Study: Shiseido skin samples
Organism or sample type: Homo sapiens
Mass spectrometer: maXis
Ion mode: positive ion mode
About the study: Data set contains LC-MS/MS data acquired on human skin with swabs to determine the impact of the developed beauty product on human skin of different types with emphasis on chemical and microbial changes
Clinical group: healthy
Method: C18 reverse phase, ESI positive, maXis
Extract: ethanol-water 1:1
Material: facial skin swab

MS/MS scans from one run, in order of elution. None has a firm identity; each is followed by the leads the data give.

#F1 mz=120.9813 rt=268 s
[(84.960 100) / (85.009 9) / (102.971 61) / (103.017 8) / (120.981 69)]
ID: Likely inorganic or metal-containing ion. This scan alone may not settle the call.

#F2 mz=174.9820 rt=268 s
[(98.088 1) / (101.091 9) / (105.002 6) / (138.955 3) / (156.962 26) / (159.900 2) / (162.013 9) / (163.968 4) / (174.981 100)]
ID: Likely inorganic or metal-containing ion. This scan alone may not settle the call.

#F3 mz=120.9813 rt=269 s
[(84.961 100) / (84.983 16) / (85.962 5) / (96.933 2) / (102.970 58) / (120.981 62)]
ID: Likely inorganic or metal-containing ion. This scan alone may not settle the call.

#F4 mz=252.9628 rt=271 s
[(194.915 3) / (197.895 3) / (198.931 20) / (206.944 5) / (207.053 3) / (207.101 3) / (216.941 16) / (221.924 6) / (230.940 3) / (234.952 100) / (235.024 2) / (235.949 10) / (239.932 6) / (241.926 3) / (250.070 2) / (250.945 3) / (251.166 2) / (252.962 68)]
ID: Likely inorganic or metal-containing ion.

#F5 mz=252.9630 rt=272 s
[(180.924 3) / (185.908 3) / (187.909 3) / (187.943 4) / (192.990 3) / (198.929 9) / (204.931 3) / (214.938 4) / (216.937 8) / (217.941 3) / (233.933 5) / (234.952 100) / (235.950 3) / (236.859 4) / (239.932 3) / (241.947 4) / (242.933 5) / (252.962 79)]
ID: Likely inorganic or metal-containing ion.

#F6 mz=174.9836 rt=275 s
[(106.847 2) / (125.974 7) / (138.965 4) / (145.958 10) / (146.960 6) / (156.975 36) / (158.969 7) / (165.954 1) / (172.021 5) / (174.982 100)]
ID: Likely inorganic or metal-containing ion. This scan alone may not settle the call.

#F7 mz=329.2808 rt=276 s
[(84.081 8) C5H10N+ / (130.088 4) C6H12NO2+ / (135.079 1) / (147.113 2) C6H15N2O2+ / (189.111 1) / (211.963 1) / (225.105 1) / (266.248 12) C17H32NO+ / (267.256 2) / (269.900 1) / (280.928 1) / (283.278 3) C17H35N2O+ / (307.978 1) / (310.911 1) / (311.913 1) / (312.932 2) / (316.881 1) / (329.280 100) C18H37N2O3+ precursor]
ID: Likely Lauroyl Lysine, CCCCCCCCCCCC(=O)NCCCCC(N)C(=O)O or a close isomer (C18H36N2O3, [M+H]+). Class: Carboxylic acids and derivatives.
Possible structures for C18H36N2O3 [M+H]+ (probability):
  Lauroyl Lysine, CCCCCCCCCCCC(=O)NCCCCC(N)C(=O)O (0.78)
  something else (0.22)

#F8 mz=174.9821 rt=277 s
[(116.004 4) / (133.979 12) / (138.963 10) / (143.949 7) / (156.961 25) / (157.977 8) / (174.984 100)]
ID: Likely inorganic or metal-containing ion. This scan alone may not settle the call.
